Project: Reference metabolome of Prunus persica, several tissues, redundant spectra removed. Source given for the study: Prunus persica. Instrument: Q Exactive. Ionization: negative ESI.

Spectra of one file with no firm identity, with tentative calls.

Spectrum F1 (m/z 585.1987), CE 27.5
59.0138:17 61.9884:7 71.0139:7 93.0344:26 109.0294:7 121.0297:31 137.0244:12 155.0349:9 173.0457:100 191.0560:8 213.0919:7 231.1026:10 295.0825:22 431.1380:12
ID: By mass alone: 109.0294 C6H5O2-, 93.0344 C6H5O-, 71.0139 C3H3O2-, 59.0138 C2H3O2-. Often a marker: 93.0344 (phenolate); isomers are possible. Formula candidates: C31H29N4O8-, score 0.13.

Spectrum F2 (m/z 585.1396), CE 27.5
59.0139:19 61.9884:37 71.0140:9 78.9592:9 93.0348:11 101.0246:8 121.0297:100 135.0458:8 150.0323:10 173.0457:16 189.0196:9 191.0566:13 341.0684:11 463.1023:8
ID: By mass alone: 101.0246 C4H5O3-, 93.0348 C6H5O-, 71.0140 C3H3O2-, 59.0139 C2H3O2-.

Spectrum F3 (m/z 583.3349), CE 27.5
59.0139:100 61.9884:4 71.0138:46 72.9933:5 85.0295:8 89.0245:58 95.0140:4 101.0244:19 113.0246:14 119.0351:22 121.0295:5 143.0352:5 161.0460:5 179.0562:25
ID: By mass alone: 119.0351 C4H7O4-, 113.0246 C5H5O3-, 101.0244 C4H5O3-, 89.0245 C3H5O3-, 85.0295 C4H5O2-, 71.0138 C3H3O2-, 59.0139 C2H3O2-. Often a marker: 89.0245 (lactate); isomers are possible.

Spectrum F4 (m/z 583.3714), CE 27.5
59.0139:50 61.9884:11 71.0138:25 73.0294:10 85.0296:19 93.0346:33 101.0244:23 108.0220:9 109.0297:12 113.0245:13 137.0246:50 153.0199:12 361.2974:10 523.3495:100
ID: By mass alone: 113.0245 C5H5O3-, 109.0297 C6H5O2-, 101.0244 C4H5O3-, 93.0346 C6H5O-, 85.0296 C4H5O2-, 73.0294 C3H5O2-, 71.0138 C3H3O2-, 59.0139 C2H3O2-. Often a marker: 93.0346 (phenolate); isomers are possible.

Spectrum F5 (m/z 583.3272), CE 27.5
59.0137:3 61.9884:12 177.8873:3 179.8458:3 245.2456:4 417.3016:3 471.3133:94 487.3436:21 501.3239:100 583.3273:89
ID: Tentative composition C34H47O8-. Estimated probability 0.79.
Annotated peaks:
583.3273 C34H47O8- precursor
501.3239 C30H45O6- (loss of C4H2O2)
471.3133 C29H43O5-

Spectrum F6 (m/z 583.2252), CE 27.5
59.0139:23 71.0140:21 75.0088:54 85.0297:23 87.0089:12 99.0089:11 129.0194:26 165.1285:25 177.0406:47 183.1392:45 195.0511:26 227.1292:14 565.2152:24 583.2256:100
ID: Mass differences fit H2O to 565.2152. Formula candidates: C24H39O16-, score 0.77. If C24H39O16-: assigned ions: 565.2152 C24H37O15-, 227.1292 C12H19O4-, 195.0511 C6H11O7-, 183.1392 C11H19O2-, 177.0406 C6H9O6-, 165.1285 C11H17O-, 129.0194 C5H5O4-, 99.0089 C4H3O3-, 87.0089 C3H3O3-, 85.0297 C4H5O2-, 75.0088 C2H3O3-, 71.0140 C3H3O2-, 59.0139 C2H3O2-.

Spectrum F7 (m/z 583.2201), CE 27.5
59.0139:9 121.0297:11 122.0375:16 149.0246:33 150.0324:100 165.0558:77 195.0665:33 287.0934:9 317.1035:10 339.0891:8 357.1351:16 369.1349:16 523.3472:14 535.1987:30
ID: [M-H]- of C31H36O11; a weak lead is buddlenol B, COc1cc(C(O)C(CO)Oc2c(OC)cc(C3Oc4c(OC)cc(C=CCO)cc4C3CO)cc2OC)ccc1O or something close to it. Estimated probability 0.51.
Chance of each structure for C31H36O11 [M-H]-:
buddlenol B, COc1cc(C(O)C(CO)Oc2c(OC)cc(C3Oc4c(OC)cc(C=CCO)cc4C3CO)cc2OC)ccc1O: 35%
Ficusesquilignan A, COc1cc(C(O)C(CO)Oc2ccc(C3OCC4C(c5cc(OC)c(O)c(OC)c5)OCC34)cc2OC)ccc1O: 3%
none of these: 62%
Annotated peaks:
535.1987 C30H31O9- (loss of CH4O2)
369.1349 C21H21O6-
357.1351 C20H21O6-
339.0891 C19H15O6-
317.1035 C17H17O6-
287.0934 C16H15O5-
195.0665 C10H11O4-
165.0558 C9H9O3-
150.0324 C8H6O3-•
149.0246 C8H5O3-
122.0375 C7H6O2-•
121.0297 C7H5O2-
59.0139 C2H3O2-

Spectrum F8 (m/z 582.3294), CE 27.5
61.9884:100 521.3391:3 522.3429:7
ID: Formula candidates: C27H52NO10S-, score 0.10.

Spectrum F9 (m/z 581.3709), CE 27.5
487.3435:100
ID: Formula candidates: C33H49N4O5-, score 0.30.

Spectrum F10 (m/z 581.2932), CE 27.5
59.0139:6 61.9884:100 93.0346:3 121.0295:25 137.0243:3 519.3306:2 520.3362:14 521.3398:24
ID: By mass alone: 59.0139 C2H3O2-. Formula candidates: C26H49N2O8S2-, score 0.20.

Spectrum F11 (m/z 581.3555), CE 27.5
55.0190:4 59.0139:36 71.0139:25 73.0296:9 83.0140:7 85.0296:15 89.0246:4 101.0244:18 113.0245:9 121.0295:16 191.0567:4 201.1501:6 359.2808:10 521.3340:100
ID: Tentative composition C28H53O12-. Estimated probability 0.89.
Annotated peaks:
521.3340 C26H49O10- (loss of C2H4O2)
359.2808 C20H39O5-
201.1501 C11H21O3-
191.0567 C7H11O6-
121.0295 C7H5O2-
113.0245 C5H5O3-
101.0244 C4H5O3-
89.0246 C3H5O3-
85.0296 C4H5O2-
83.0140 C4H3O2-
73.0296 C3H5O2-
71.0139 C3H3O2-
59.0139 C2H3O2-
55.0190 C3H3O-

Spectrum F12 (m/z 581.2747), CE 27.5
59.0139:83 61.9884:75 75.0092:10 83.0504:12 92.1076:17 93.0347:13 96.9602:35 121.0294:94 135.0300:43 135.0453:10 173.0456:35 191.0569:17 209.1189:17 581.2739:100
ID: By mass alone: 93.0347 C6H5O-, 83.0504 C5H7O-, 75.0092 C2H3O3-, 59.0139 C2H3O2-. Formula candidates: C25H45N2O11S-, score 0.10.

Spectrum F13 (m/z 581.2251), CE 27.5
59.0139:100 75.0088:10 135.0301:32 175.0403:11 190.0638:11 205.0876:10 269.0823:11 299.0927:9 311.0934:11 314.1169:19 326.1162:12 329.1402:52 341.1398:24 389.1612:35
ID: C28H37O13-; most likely C28H38O13 as [M-H]-. No structure assigned. Estimated probability 0.89.
Annotated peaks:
389.1612 C21H25O7-
341.1398 C20H21O5-
329.1402 C19H21O5-
326.1162 C19H18O5-•
314.1169 C18H18O5-•
311.0934 C18H15O5-
299.0927 C17H15O5-
269.0823 C16H13O4-
205.0876 C12H13O3-
190.0638 C11H10O3-•
175.0403 C10H7O3-
135.0301 C4H7O5-
75.0088 C2H3O3-
59.0139 C2H3O2-

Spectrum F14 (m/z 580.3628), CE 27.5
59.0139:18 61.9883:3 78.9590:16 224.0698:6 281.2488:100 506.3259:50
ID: Tentatively the lipid LPC 18:1 (C26H52NO7P, [M+CH3COO]-). Estimated probability 0.58.
Annotated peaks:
506.3259 C25H49NO7P- (loss of C3H6O2)
281.2488 C18H33O2-
224.0698 C7H15NO5P-
78.9590 O3P-
59.0139 C2H3O2-

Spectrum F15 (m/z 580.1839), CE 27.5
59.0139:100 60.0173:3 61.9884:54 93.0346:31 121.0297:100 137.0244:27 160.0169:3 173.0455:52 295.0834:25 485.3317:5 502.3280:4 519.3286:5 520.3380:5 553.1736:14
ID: Mass differences fit HCN to 553.1736. By mass alone: 93.0346 C6H5O-, 59.0139 C2H3O2-. Often a marker: 93.0346 (phenolate); isomers are possible. Formula candidates: C30H30NO11-, score 0.20.

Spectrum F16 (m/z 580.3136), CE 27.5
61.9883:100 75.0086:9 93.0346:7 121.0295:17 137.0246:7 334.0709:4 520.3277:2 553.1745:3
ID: Formula candidates: C30H46NO10-, score 0.60. If C30H46NO10-: main product ions: 137.0246 C7H5O3-, 121.0295 C7H5O2-, 93.0346 C6H5O-, 75.0086 C2H3O3-.

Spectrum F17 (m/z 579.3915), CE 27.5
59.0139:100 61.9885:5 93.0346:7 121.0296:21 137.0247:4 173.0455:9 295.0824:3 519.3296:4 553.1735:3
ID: By mass alone: 93.0346 C6H5O-, 59.0139 C2H3O2-. Formula candidates: C33H55O8-, score 0.42.

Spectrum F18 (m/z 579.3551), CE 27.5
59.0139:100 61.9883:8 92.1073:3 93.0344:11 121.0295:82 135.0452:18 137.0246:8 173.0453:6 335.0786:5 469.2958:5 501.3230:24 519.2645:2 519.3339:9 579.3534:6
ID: By mass alone: 93.0344 C6H5O-, 59.0139 C2H3O2-. Formula candidates: C33H47N4O5-, score 0.21.

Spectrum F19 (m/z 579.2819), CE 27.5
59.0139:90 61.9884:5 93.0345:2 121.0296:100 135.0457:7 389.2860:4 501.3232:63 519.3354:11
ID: Tentative composition C30H43O11-. Estimated probability 0.58.
Annotated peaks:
389.2860 C28H37O-
135.0457 C8H7O2-
121.0296 C7H5O2-
59.0139 C2H3O2-

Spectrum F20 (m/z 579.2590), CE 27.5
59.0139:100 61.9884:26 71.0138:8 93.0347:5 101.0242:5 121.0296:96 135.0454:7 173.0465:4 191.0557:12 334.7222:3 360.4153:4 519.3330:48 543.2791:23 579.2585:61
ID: Tentative composition C33H39O9-. Estimated probability 0.51.
Annotated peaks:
579.2585 C33H39O9- precursor
191.0557 C7H11O6-
135.0454 C8H7O2-
121.0296 C7H5O2-
101.0242 C4H5O3-
93.0347 C6H5O-
71.0138 C3H3O2-
59.0139 C2H3O2-

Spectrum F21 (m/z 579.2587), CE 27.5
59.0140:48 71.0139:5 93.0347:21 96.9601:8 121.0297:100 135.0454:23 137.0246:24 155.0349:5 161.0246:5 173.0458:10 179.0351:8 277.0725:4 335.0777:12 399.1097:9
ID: Tentative composition C33H39O9-. Estimated probability 0.51.
Annotated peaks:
399.1097 C21H19O8-
335.0777 C16H15O8-
277.0725 C14H13O6-
179.0351 C9H7O4-
173.0458 C7H9O5-
161.0246 C9H5O3-
155.0349 C7H7O4-
137.0246 C7H5O3-
135.0454 C8H7O2-
121.0297 C7H5O2-
93.0347 C6H5O-
71.0139 C3H3O2-
59.0140 C2H3O2-

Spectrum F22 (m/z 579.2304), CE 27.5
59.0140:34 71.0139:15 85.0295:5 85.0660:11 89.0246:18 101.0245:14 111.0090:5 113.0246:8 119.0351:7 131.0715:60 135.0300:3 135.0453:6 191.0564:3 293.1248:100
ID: Formula candidates: C25H39O15-, score 0.72. If C25H39O15-: main product ions: 293.1248 C12H21O8-, 135.0453 C8H7O2-, 131.0715 C6H11O3-, 119.0351 C4H7O4-, 113.0246 C5H5O3-, 111.0090 C5H3O3-, 101.0245 C4H5O3-, 89.0246 C3H5O3-, 85.0660 C5H9O-, 85.0295 C4H5O2-, 71.0139 C3H3O2-, 59.0140 C2H3O2-.

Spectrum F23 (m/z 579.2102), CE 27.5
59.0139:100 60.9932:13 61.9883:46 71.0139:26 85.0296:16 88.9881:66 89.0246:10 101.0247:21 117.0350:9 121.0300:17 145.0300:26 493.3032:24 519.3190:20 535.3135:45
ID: By mass alone: 101.0247 C4H5O3-, 89.0246 C3H5O3-, 85.0296 C4H5O2-, 71.0139 C3H3O2-, 59.0139 C2H3O2-.

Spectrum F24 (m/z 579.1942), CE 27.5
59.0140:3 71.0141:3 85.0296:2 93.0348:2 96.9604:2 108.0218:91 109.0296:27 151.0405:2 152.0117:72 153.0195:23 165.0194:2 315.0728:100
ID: Formula candidates: C24H35O16-, score 0.53. If C24H35O16-: assigned ions: 315.0728 C13H15O9-, 153.0195 C7H5O4-, 109.0296 C6H5O2-.

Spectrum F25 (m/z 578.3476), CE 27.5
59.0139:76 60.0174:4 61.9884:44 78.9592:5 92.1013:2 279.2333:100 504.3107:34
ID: Tentative composition C28H53NO9P-. Likely class: Glycerophospholipids. Estimated probability 0.90.
Annotated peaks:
504.3107 C25H47NO7P- (loss of C3H6O2)
279.2333 C18H31O2-
78.9592 O3P-
59.0139 C2H3O2-

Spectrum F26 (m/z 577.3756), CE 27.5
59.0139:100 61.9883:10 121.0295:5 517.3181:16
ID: By mass alone: 59.0139 C2H3O2-. Formula candidates: C34H49N4O4-, score 0.12.

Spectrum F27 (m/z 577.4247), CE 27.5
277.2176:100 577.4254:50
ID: Formula candidates: C31H62O7P-, score 0.61; C38H57O4-, score 0.21. Top candidate: [M-H]- of C31H63O7P.

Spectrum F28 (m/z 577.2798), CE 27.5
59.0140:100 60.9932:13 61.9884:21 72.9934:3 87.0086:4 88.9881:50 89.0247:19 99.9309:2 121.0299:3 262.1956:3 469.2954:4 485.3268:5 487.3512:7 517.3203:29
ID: By mass alone: 89.0247 C3H5O3-, 59.0140 C2H3O2-. Often a marker: 89.0247 (lactate); isomers are possible.

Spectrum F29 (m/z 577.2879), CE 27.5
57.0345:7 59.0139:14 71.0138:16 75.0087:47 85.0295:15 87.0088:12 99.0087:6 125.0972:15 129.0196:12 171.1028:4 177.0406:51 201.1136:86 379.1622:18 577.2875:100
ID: By mass alone: 171.1028 C9H15O3-, 129.0196 C5H5O4-, 125.0972 C8H13O-, 99.0087 C4H3O3-, 87.0088 C3H3O3-, 85.0295 C4H5O2-, 75.0087 C2H3O3-, 71.0138 C3H3O2-, 59.0139 C2H3O2-, 57.0345 C3H5O-. Formula candidates: C27H45O13-, score 0.44; C28H41N4O9-, score 0.08.
